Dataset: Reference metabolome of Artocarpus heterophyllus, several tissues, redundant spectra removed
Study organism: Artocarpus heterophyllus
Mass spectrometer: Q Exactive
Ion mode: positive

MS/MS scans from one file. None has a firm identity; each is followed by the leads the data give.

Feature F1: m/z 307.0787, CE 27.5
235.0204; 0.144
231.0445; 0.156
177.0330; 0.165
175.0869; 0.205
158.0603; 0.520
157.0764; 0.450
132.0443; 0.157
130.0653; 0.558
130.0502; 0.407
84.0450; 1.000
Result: Tentative formulas, best first: C11H11N6O5+, score 0.14. Low-mass fragments fit 157.0764 C10H9N2+, 132.0443 C8H6NO+, 130.0653 C9H8N+, 130.0502 C5H8NO3+, 84.0450 C4H6NO+. Possible markers: 130.0653 (indole methylene), 84.0450 (glutamate or glutamine fragment).

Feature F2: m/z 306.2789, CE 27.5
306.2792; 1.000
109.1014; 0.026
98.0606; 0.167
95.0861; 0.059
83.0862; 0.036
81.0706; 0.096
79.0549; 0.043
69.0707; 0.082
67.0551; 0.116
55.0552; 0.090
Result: Likely formula C20H35NO ([M+H]+, ion C20H36NO+). Estimated probability 0.72.
Candidates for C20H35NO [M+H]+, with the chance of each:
  2-[(8Z,11Z)-heptadeca-8,11-dienyl]-4,5-dihydro-1,3-oxazole, CCCCCC=CCC=CCCCCCCCC1=NCCO1 (0.49)
  not listed (0.51)
Peak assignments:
  m/z 306.2792 C20H36NO+ precursor
  m/z 109.1014 C8H13+ loss of C12H23NO
  m/z 98.0606 C5H8NO+
  m/z 95.0861 C7H11+
  m/z 83.0862 C6H11+
  m/z 81.0706 C6H9+
  m/z 79.0549 C6H7+
  m/z 69.0707 C5H9+
  m/z 67.0551 C5H7+
  m/z 55.0552 C4H7+

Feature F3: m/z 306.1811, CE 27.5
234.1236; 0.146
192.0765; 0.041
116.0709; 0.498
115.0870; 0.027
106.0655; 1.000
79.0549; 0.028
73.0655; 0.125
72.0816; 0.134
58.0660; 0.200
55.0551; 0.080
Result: Ion formula probably C16H24N3O3+. Estimated probability 0.65.
Peak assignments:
  m/z 234.1236 C12H16N3O2+ loss of C4H8O
  m/z 192.0765 C9H10N3O2+ loss of C7H14O
  m/z 116.0709 C5H10NO2+ loss of C11H14N2O
  m/z 106.0655 C7H8N+
  m/z 73.0655 C4H9O+
  m/z 72.0816 C4H10N+
  m/z 58.0660 C3H8N+
  m/z 55.0551 C4H7+

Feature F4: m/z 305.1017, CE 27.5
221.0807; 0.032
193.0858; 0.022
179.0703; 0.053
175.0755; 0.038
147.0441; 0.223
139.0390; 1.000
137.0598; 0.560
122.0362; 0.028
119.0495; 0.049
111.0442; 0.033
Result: [M+H]+ of C16H16O6; best candidate, uncertain: Symplocosidin, COc1cc(C2Oc3cc(O)cc(O)c3CC2O)ccc1O. Estimated probability 0.58.
Candidates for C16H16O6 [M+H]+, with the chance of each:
  Symplocosidin, COc1cc(C2Oc3cc(O)cc(O)c3CC2O)ccc1O (0.58)
  4'-O-Methylcatechin, COc1ccc(C2Oc3cc(O)cc(O)c3CC2O)cc1O (0.10)
  not listed (0.32)
Peak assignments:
  m/z 179.0703 C10H11O3+ loss of C6H6O3
  m/z 147.0441 C9H7O2+ loss of C7H10O4
  m/z 139.0390 C7H7O3+ loss of C9H10O3
  m/z 137.0598 C8H9O2+ loss of C8H8O4
  m/z 119.0495 C8H7O+ loss of C8H10O5

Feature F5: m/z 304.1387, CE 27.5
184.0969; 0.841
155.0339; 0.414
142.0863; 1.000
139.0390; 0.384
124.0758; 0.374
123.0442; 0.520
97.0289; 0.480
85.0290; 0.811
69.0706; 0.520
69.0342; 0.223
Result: Likely formula C13H21NO7 ([M+H]+, ion C13H22NO7+). Estimated probability 0.77.
Peak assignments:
  m/z 184.0969 C9H14NO3+ loss of C4H8O4
  m/z 155.0339 C7H7O4+ loss of C6H15NO3
  m/z 142.0863 C7H12NO2+ loss of C6H10O5
  m/z 139.0390 C7H7O3+ loss of C6H15NO4
  m/z 124.0758 C7H10NO+ loss of C6H12O6
  m/z 123.0442 C7H7O2+ loss of C6H15NO5
  m/z 97.0289 C5H5O2+
  m/z 85.0290 C4H5O2+
  m/z 69.0706 C5H9+
  m/z 69.0342 C4H5O+

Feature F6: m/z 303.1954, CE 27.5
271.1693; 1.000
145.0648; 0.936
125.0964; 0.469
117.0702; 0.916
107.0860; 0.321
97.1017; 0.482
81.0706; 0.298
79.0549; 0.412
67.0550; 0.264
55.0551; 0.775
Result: Likely formula C19H26O3 ([M+H]+, ion C19H27O3+). Estimated probability 0.79.
Peak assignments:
  m/z 271.1693 C18H23O2+ loss of CH4O
  m/z 145.0648 C10H9O+ loss of C9H18O2
  m/z 125.0964 C8H13O+ loss of C11H14O2
  m/z 117.0702 C9H9+ loss of C10H18O3
  m/z 107.0860 C8H11+ loss of C11H16O3
  m/z 97.1017 C7H13+
  m/z 81.0706 C6H9+
  m/z 79.0549 C6H7+
  m/z 67.0550 C5H7+
  m/z 55.0551 C4H7+

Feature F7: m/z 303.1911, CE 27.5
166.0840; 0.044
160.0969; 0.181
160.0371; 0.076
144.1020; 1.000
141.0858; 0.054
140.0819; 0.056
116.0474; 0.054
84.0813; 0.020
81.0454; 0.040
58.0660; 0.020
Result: Tentative formulas, best first: C14H27N2O5+, score 0.72. If right, neutral C14H26N2O5, [M+H]+. If C14H27N2O5+: main product ions: 160.0969 C7H14NO3+, 144.1020 C7H14NO2+, 81.0454 C4H5N2+.

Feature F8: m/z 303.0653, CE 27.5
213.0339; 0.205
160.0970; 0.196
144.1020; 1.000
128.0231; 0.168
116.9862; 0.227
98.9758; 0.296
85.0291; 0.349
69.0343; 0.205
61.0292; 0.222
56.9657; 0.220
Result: Low-mass fragments fit 160.0970 C7H14NO3+, 144.1020 C7H14NO2+, 85.0291 C4H5O2+.

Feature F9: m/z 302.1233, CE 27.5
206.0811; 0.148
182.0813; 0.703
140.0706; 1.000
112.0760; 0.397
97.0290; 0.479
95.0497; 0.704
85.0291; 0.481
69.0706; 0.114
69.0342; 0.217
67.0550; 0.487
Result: Likely formula C13H19NO7 ([M+H]+, ion C13H20NO7+). Estimated probability 0.86.
Candidates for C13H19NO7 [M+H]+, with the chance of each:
  CCC1=C(C)C(=O)N(C2OC(CO)C(O)C(O)C2O)C1=O (0.39)
  not listed (0.61)
Peak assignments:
  m/z 206.0811 C11H12NO3+ loss of C2H8O4
  m/z 182.0813 C9H12NO3+ loss of C4H8O4
  m/z 140.0706 C7H10NO2+ loss of C6H10O5
  m/z 112.0760 C6H10NO+ loss of C7H10O6
  m/z 97.0290 C5H5O2+
  m/z 95.0497 C6H7O+
  m/z 85.0291 C4H5O2+
  m/z 69.0706 C5H9+
  m/z 69.0342 C4H5O+
  m/z 67.0550 C5H7+

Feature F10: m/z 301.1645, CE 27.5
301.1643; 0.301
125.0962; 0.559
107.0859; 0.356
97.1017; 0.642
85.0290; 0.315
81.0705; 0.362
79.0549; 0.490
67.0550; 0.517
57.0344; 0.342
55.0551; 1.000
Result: [M+H]+ of C15H24O6; best candidate, uncertain: bis(oxiran-2-ylmethyl) nonanedioate, O=C(CCCCCCCC(=O)OCC1CO1)OCC1CO1. Estimated probability 0.51.
Candidates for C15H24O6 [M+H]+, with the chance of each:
  bis(oxiran-2-ylmethyl) nonanedioate, O=C(CCCCCCCC(=O)OCC1CO1)OCC1CO1 (0.51)
  not listed (0.49)
Peak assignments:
  m/z 301.1643 C15H25O6+ precursor
  m/z 125.0962 C8H13O+ loss of C7H12O5
  m/z 107.0859 C8H11+ loss of C7H14O6
  m/z 97.1017 C7H13+
  m/z 85.0290 C4H5O2+
  m/z 81.0705 C6H9+
  m/z 79.0549 C6H7+
  m/z 67.0550 C5H7+
  m/z 57.0344 C3H5O+
  m/z 55.0551 C4H7+

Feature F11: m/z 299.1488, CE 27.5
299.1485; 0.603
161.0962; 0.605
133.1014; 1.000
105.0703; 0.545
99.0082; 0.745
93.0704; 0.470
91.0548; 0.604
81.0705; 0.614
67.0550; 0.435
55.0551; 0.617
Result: Likely formula C15H22O6 ([M+H]+, ion C15H23O6+). Estimated probability 0.80.
Peak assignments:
  m/z 299.1485 C15H23O6+ precursor
  m/z 161.0962 C11H13O+ loss of C4H10O5
  m/z 133.1014 C10H13+ loss of C5H10O6
  m/z 105.0703 C8H9+ loss of C7H14O6
  m/z 99.0082 C4H3O3+
  m/z 93.0704 C7H9+
  m/z 91.0548 C7H7+
  m/z 81.0705 C6H9+
  m/z 67.0550 C5H7+
  m/z 55.0551 C4H7+

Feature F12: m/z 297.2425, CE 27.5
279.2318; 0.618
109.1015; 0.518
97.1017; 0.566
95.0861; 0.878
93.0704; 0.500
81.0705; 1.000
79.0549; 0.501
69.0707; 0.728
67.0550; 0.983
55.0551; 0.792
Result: Tentatively the lipid FA 18:1;O2 (C18H34O4, [M+H-H2O]+). Estimated probability 0.54.
Peak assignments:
  m/z 279.2318 C18H31O2+ loss of H2O
  m/z 109.1015 C8H13+ loss of C10H20O3
  m/z 97.1017 C7H13+
  m/z 95.0861 C7H11+
  m/z 93.0704 C7H9+
  m/z 81.0705 C6H9+
  m/z 79.0549 C6H7+
  m/z 69.0707 C5H9+
  m/z 67.0550 C5H7+
  m/z 55.0551 C4H7+

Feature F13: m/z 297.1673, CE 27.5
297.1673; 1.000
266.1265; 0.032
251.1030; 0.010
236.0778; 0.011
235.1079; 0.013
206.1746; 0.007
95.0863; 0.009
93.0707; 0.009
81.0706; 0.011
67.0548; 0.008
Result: Ion formula probably C14H26NaO5+. This spectrum alone may not be enough to confirm it.

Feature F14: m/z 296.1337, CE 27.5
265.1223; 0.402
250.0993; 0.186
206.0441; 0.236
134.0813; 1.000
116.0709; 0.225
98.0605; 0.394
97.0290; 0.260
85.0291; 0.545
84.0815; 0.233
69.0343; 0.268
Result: Ion formula probably C11H22NO8+. Estimated probability 0.82.
Candidates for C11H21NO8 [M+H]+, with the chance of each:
  OCC1NCC(OC2OC(CO)C(O)C(O)C2O)C1O (0.09)
  OCC1OC(OCC2NCC(O)C2O)C(O)C(O)C1O (0.06)
  OCC1OC(OC2C(O)CNCC2O)C(O)C(O)C1O (in silico) (0.04)
  not listed (0.81)
Peak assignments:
  m/z 134.0813 C5H12NO3+ loss of C6H10O5
  m/z 116.0709 C5H10NO2+ loss of C6H12O6
  m/z 98.0605 C5H8NO+ loss of C6H14O7
  m/z 97.0290 C5H5O2+ loss of C6H17NO6
  m/z 85.0291 C4H5O2+
  m/z 84.0815 C5H10N+
  m/z 69.0343 C4H5O+

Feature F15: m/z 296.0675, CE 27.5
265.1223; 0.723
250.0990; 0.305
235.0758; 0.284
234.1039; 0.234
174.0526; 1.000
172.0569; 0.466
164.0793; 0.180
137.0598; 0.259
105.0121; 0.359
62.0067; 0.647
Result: Unassigned.
